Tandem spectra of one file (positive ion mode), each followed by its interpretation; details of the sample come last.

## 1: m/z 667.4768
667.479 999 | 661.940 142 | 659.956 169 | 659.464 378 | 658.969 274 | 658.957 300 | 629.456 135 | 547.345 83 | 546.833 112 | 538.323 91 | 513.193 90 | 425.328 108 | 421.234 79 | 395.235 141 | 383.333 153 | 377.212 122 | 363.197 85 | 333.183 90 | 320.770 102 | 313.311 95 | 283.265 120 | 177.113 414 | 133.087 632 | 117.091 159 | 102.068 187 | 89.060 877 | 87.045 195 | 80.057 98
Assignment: Ranked ion formulas (unconfirmed): C38H67O9+ 0.39. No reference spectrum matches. The spectrum may be mixed. Elutes at 10.6 min. Energy setting: 15.

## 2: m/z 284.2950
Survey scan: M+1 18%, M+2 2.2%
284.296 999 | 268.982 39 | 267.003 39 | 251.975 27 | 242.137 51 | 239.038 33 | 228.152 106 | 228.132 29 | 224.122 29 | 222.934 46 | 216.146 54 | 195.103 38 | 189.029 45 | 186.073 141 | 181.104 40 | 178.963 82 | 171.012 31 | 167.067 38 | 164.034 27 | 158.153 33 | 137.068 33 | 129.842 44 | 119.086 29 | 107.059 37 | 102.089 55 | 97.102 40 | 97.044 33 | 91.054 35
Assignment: Tentative composition C18H38NO+. This scan alone may not settle the call. Elutes at 10.6 min. Energy setting: 15.

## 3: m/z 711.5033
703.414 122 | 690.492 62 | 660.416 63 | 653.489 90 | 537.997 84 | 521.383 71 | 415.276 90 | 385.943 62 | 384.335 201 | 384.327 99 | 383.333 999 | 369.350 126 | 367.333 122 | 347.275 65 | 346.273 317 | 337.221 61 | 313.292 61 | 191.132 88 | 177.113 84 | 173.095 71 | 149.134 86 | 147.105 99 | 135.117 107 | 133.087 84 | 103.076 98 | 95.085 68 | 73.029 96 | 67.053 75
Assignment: Ranked ion formulas (unconfirmed): C37H73N2NaO7P+ 0.16. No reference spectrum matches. The spectrum may be mixed. Elutes at 10.6 min. Energy setting: 15.

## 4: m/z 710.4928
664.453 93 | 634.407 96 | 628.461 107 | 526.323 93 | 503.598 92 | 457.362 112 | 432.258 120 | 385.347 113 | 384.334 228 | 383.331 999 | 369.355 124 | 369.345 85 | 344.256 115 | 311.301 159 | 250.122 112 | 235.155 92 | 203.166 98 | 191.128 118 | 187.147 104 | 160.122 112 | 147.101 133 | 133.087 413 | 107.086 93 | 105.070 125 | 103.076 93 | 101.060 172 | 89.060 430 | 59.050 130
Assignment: Formula: undetermined. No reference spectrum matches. The spectrum may be mixed. Elutes at 10.7 min. Energy setting: 15.

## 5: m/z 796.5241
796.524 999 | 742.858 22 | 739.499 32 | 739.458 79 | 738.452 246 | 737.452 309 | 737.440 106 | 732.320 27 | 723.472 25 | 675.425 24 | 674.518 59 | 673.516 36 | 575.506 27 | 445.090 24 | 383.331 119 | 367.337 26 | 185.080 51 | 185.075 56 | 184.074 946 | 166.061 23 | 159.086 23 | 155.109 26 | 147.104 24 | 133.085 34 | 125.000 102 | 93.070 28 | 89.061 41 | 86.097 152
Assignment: Probably PC 34:2, C42H80NO8P, as [M+K]+. Another ion of the same compound would help confirm this. The spectrum may be mixed. Elutes at 10.7 min. Energy setting: 15.
Peaks: 86.097 C5H12N+; 383.331 C27H43O+; 737.452 C39H71KO8P+ (loss of C3H9N); 738.452 C38H70KNO8P+ (loss of C4H10); 796.524 C42H80KNO8P+ (precursor)

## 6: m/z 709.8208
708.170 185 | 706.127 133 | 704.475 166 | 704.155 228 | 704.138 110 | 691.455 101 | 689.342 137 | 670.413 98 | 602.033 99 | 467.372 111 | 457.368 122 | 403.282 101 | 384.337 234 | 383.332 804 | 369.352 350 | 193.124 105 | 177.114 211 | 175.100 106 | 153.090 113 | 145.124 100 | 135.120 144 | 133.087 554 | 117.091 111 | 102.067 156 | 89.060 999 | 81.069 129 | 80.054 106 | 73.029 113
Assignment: Formula: undetermined. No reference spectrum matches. The spectrum may be mixed. Elutes at 11.0 min. Energy setting: 15.

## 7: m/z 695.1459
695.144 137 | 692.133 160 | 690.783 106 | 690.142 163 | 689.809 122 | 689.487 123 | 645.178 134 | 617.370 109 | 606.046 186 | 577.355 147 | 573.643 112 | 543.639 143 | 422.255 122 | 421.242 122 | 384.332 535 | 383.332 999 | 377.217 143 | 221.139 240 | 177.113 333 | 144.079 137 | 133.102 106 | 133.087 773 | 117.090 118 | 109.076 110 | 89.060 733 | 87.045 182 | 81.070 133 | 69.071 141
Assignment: Reads as multiply charged ion. Another ion of the same compound would help confirm this. The spectrum may be mixed. Elutes at 11.0 min. Energy setting: 15.

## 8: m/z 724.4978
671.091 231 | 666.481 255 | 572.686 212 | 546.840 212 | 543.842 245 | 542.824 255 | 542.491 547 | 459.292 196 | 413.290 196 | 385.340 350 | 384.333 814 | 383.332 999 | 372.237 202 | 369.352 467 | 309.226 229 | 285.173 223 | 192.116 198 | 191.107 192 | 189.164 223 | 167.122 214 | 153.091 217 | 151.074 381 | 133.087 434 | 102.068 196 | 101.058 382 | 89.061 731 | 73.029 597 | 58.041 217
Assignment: Formula: undetermined. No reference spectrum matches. The spectrum may be mixed. Elutes at 11.1 min. Energy setting: 15.

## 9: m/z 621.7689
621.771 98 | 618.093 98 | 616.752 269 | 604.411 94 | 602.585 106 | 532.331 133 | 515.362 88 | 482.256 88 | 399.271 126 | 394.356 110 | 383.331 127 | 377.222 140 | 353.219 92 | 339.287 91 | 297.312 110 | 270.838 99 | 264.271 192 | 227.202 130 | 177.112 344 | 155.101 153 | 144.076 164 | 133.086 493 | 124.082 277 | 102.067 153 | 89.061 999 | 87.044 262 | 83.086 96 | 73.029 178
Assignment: Formula: undetermined. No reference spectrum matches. The spectrum may be mixed. Elutes at 11.1 min. Energy setting: 15.

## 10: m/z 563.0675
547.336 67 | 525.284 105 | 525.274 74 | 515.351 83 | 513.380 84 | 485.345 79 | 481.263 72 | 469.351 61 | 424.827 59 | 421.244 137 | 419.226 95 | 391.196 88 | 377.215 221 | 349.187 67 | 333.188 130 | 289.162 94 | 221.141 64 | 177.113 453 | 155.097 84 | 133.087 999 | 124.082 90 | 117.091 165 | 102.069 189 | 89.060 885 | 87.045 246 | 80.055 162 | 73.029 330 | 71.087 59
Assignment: Ranked ion formulas (unconfirmed): C24H19O16+ 0.19. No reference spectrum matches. The spectrum may be mixed. Elutes at 11.2 min. Energy setting: 15.

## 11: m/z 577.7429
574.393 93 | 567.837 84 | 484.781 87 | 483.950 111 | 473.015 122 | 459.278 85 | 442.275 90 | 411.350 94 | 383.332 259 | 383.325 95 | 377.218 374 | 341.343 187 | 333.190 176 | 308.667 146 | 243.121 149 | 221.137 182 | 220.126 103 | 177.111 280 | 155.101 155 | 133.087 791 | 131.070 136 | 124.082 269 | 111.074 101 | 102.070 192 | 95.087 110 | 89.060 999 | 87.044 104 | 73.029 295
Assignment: Formula: undetermined. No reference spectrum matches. The spectrum may be mixed. Elutes at 11.2 min. Energy setting: 15.

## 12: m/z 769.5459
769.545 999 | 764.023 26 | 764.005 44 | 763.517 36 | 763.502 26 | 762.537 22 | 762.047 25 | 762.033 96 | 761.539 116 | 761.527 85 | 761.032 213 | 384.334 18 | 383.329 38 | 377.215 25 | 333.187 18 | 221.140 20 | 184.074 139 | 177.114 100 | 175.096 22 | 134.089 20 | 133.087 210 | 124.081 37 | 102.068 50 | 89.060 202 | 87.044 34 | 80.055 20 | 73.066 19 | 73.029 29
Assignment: Formula: undetermined. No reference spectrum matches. The spectrum may be mixed. Elutes at 11.2 min. Energy setting: 15.

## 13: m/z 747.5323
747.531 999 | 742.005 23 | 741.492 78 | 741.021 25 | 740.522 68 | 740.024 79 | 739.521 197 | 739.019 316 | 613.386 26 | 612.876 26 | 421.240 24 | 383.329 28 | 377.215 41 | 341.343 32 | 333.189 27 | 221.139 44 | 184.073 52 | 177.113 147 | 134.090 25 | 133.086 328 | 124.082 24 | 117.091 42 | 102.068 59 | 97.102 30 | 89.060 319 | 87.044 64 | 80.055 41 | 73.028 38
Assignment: Formula: undetermined. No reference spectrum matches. The spectrum may be mixed. Elutes at 11.2 min. Energy setting: 15.

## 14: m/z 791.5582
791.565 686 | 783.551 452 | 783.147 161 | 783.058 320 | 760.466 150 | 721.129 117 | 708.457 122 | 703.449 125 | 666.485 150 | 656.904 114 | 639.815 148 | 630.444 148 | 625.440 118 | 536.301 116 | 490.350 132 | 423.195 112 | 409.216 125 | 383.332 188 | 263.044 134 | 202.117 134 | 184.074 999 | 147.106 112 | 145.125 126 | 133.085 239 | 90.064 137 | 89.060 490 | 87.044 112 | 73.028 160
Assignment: Formula: undetermined. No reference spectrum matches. The spectrum may be mixed. Elutes at 11.3 min. Energy setting: 15.

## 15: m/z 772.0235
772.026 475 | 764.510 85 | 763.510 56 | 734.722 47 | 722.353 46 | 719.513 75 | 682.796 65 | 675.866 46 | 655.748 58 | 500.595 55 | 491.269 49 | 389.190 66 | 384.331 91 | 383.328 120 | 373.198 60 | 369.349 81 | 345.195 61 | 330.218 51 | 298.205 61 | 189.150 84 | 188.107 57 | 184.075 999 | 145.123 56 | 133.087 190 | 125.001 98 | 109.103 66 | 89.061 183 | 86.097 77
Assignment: Formula: undetermined. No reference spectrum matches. The spectrum may be mixed. Elutes at 11.3 min. Energy setting: 15.

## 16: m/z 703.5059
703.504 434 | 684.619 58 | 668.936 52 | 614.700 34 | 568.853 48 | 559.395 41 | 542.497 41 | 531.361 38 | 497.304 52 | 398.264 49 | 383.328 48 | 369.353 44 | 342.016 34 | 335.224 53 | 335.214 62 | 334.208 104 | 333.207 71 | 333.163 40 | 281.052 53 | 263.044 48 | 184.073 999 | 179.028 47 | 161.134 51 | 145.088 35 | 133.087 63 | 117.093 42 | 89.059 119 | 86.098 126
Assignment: Formula: undetermined. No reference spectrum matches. The spectrum may be mixed. Elutes at 11.3 min. Energy setting: 15.

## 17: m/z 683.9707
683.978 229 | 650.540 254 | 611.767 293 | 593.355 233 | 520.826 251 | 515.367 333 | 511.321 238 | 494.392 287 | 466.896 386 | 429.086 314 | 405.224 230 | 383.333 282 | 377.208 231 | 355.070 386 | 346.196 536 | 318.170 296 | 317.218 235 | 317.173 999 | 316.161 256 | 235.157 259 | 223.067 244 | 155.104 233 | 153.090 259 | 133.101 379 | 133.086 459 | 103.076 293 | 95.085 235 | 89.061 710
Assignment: Formula: undetermined. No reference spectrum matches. The spectrum may be mixed. Elutes at 11.3 min. Energy setting: 15.

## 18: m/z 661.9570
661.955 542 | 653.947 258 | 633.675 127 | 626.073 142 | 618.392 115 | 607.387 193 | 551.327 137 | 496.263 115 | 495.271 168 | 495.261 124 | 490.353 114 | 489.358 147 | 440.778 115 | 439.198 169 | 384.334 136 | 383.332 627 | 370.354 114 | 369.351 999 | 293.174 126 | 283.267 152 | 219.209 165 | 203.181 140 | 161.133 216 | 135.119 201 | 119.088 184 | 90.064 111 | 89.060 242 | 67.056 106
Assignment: Formula: undetermined. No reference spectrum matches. The spectrum may be mixed. Elutes at 11.4 min. Energy setting: 15.

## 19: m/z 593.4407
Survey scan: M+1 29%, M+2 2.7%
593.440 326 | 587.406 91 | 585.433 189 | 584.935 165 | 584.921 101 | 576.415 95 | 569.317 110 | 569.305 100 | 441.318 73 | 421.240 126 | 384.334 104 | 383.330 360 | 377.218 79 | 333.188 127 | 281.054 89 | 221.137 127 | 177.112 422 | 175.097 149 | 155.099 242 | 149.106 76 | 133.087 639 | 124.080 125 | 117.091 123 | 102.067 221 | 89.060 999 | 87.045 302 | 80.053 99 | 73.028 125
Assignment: Formula: undetermined. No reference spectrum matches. Elutes at 11.4 min. Energy setting: 15.

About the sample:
Instrument: Waters SYNAPT G2-S
